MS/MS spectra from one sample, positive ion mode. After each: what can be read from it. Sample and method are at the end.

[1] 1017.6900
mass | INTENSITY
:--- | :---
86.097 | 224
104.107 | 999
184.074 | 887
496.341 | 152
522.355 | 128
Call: By mass alone: 104.107 C5H14NO+, 86.097 C5H12N+. Retention time: 383 s.

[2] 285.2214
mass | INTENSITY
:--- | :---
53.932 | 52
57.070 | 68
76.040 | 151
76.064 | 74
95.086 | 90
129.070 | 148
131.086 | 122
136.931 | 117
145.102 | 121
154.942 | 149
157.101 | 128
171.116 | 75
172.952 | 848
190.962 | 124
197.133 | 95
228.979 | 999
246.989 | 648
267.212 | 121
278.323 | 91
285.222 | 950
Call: The ion is C20H29O+. A better scan would help confirm this. Much of the strong signal is not assigned to this ion. Retention time: 395 s.

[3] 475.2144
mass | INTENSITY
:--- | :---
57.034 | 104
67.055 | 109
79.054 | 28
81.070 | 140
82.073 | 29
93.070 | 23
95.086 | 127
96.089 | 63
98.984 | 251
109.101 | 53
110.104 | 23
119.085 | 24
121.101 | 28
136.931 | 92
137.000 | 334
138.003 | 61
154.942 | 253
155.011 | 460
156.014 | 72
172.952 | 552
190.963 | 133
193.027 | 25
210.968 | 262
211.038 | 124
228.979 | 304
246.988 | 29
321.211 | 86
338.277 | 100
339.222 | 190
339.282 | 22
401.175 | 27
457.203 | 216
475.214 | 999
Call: By mass alone: 121.101 C9H13+, 109.101 C8H13+, 95.086 C7H11+, 81.070 C6H9+, 79.054 C6H7+, 67.055 C5H7+, 57.034 C3H5O+. Retention time: 381 s.

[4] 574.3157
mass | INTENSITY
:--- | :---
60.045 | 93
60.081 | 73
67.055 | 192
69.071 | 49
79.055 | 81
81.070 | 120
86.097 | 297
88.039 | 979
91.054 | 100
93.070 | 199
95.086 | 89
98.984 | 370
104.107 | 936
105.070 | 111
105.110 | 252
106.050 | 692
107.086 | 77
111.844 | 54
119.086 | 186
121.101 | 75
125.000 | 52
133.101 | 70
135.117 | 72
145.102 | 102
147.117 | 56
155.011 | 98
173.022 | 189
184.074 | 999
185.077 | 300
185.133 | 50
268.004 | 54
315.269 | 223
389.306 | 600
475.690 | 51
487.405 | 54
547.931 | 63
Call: Probably LPS 22:4, C28H48NO9P, as [M+H]+. (p = 0.72). Retention time: 390 s.
Peaks: 389.306: C25H41O3+; 315.269: C22H35O+; 185.133: C14H17+; 184.074: C5H15NO4P+; 173.022: C3H10O6P+; 155.011: C3H8O5P+; 147.117: C11H15+; 145.102: C11H13+; 135.117: C10H15+; 133.101: C10H13+; 125.000: C2H6O4P+; 121.101: C9H13+; 119.086: C9H11+; 107.086: C8H11+; 106.050: C3H8NO3+; 105.070: C8H9+; 104.107: C5H14NO+; 98.984: H4O4P+; 95.086: C7H11+; 93.070: C7H9+; 91.054: C7H7+; 88.039: C3H6NO2+; 86.097: C5H12N+; 81.070: C6H9+; 79.055: C6H7+; 69.071: C5H9+; 67.055: C5H7+; 60.081: C3H10N+; 60.045: C2H6NO+

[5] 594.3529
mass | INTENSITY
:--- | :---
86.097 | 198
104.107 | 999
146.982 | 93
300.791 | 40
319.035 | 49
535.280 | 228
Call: A weak lead: LPC 22:4, C30H54NO7P, [M+Na]+. (p = 0.62). Retention time: 390 s.
Peaks: 535.280: C27H45NaO7P+ (loss of C3H9N); 146.982: C2H5NaO4P+; 104.107: C5H14NO+; 86.097: C5H12N+

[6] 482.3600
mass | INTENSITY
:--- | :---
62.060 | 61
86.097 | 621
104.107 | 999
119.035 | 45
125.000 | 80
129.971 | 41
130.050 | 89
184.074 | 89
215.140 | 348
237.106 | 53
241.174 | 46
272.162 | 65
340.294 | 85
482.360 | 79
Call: A weak lead: LPC O-16:0, C24H52NO6P, [M+H]+. (p = 0.64). Retention time: 391 s.
Peaks: 482.360: precursor; 272.162: C10H27NO5P+; 184.074: C5H15NO4P+; 130.050: C5H8NO3+; 125.000: C2H6O4P+; 104.107: C5H14NO+; 86.097: C5H12N+; 62.060: C2H8NO+

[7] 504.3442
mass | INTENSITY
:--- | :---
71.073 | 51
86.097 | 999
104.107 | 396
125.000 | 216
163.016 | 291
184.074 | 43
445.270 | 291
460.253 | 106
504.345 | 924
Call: Ion formula probably C26H51NO6P+. (p = 0.84). Retention time: 384 s.
Peaks: 504.345: precursor; 184.074: C5H15NO4P+; 163.016: C5H8O4P+; 125.000: C2H6O4P+; 104.107: C5H14NO+; 86.097: C5H12N+

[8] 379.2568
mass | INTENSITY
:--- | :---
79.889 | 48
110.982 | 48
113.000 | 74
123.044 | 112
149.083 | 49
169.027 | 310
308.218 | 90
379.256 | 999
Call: Ion formula probably C19H36N2NaO4+. A better scan would help confirm this. (p = 0.70). Retention time: 380 s.
Peaks: 379.256: precursor; 123.044: C7H7O2+

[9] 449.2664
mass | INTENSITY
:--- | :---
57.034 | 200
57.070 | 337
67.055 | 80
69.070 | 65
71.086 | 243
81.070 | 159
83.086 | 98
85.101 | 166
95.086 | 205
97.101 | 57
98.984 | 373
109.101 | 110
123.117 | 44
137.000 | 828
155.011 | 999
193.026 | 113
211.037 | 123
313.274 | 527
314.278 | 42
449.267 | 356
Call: C22H42O7P+; most likely C22H41O7P as [M+H]+. No structure assigned. This ion alone may not settle the call. (p = 0.76). Retention time: 394 s.
Peaks: 449.267: precursor; 313.274: C19H37O3+; 211.037: C6H12O6P+; 193.026: C6H10O5P+; 155.011: C3H8O5P+; 137.000: C3H6O4P+; 123.117: C9H15+; 109.101: C8H13+; 98.984: H4O4P+; 97.101: C7H13+; 95.086: C7H11+; 85.101: C6H13+; 83.086: C6H11+; 81.070: C6H9+; 71.086: C5H11+; 69.070: C5H9+; 67.055: C5H7+; 57.070: C4H9+; 57.034: C3H5O+

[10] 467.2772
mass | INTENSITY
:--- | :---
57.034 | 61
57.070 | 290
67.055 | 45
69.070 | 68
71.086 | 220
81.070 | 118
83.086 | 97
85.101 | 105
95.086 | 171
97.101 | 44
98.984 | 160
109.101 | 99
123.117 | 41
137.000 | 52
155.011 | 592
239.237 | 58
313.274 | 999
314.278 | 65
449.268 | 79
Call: Ion formula probably C22H44O8P+. Likely class: Glycerophospholipids. (p = 0.68). Retention time: 395 s.
Peaks: 449.268: C22H42O7P+ (loss of H2O); 313.274: C19H37O3+; 239.237: C16H31O+; 155.011: C3H8O5P+; 137.000: C3H6O4P+; 123.117: C9H15+; 109.101: C8H13+; 98.984: H4O4P+; 97.101: C7H13+; 95.086: C7H11+; 85.101: C6H13+; 83.086: C6H11+; 81.070: C6H9+; 71.086: C5H11+; 69.070: C5H9+; 67.055: C5H7+; 57.070: C4H9+; 57.034: C3H5O+

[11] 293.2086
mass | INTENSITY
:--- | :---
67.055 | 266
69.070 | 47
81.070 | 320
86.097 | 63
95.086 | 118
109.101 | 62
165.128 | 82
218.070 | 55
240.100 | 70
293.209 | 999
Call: By mass alone: 109.101 C8H13+, 95.086 C7H11+, 86.097 C5H12N+, 81.070 C6H9+, 69.070 C5H9+, 67.055 C5H7+. Retention time: 388 s.

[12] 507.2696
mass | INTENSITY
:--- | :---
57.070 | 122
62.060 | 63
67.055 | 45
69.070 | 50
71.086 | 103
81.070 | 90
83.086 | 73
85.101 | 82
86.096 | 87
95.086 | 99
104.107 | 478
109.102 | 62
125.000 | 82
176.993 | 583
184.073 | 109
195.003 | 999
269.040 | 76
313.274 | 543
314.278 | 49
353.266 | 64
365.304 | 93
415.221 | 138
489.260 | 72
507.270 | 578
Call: Probably LPG 16:0, C22H45O9P, as [M+Na]+. (p = 0.74). Retention time: 395 s.
Peaks: 507.270: precursor; 489.260: C22H43NaO8P+ (loss of H2O); 365.304: C21H42NaO3+; 353.266: C19H38NaO4+; 313.274: C19H37O3+; 269.040: C6H15NaO8P+; 195.003: C3H9NaO6P+; 184.073: C9H12O4+•; 176.993: C3H7NaO5P+; 109.102: C8H13+; 95.086: C7H11+; 85.101: C6H13+; 83.086: C6H11+; 81.070: C6H9+; 71.086: C5H11+; 69.070: C5H9+; 67.055: C5H7+; 57.070: C4H9+

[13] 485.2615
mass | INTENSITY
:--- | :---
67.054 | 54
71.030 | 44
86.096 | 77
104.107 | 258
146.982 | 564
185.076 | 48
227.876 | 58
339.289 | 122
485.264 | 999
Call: By mass alone: 104.107 C5H14NO+, 86.096 C5H12N+, 67.054 C5H7+. Retention time: 384 s.

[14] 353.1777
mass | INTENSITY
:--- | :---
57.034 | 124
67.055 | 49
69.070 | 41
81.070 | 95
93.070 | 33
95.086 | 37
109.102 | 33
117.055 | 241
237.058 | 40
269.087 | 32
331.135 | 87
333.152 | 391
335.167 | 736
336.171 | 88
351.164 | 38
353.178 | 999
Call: Neutral losses: H2O to 335.167. Ranked ion formulas (unconfirmed): C19H29O4S+ 0.85. If right, neutral C19H28O4S, [M+H]+. Assuming C19H29O4S+: peaks explained: 335.167 C19H27O3S+, 237.058 C12H13O3S+, 117.055 C5H9O3+, 109.102 C8H13+, 95.086 C7H11+, 93.070 C7H9+, 81.070 C6H9+, 69.070 C5H9+, 67.055 C5H7+, 57.034 C3H5O+. Retention time: 386 s.

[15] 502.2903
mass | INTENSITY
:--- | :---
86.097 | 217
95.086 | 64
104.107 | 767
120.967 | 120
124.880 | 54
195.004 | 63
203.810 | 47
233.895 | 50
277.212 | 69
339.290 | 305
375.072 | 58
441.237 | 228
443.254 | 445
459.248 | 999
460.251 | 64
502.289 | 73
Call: Probably LPE 18:1, C23H46NO7P, as [M+Na]+. (p = 0.87). Retention time: 386 s.
Peaks: 502.289: precursor; 459.248: C21H41NaO7P+ (loss of C2H5N); 443.254: C21H41NaO6P+ (loss of C2H5NO); 441.237: C21H39NaO6P+ (loss of C2H7NO); 339.290: C21H39O3+; 195.004: C3H9NaO6P+; 104.107: C5H14NO+; 95.086: C7H11+; 86.097: C5H12N+

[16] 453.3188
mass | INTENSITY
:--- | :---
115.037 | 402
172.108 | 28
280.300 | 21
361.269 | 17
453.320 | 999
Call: C24H46NaO6+; most likely C24H46O6 as [M+Na]+. No structure assigned. A better scan would help confirm this. (p = 0.92). Retention time: 393 s.
Peaks: 453.320: precursor; 115.037: C3H8NaO3+

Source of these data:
Source: Mus musculus
Mass spectrometer: Q Exactive
Run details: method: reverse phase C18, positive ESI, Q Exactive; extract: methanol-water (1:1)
Project: ABX 3D Mouse Plates 1-16
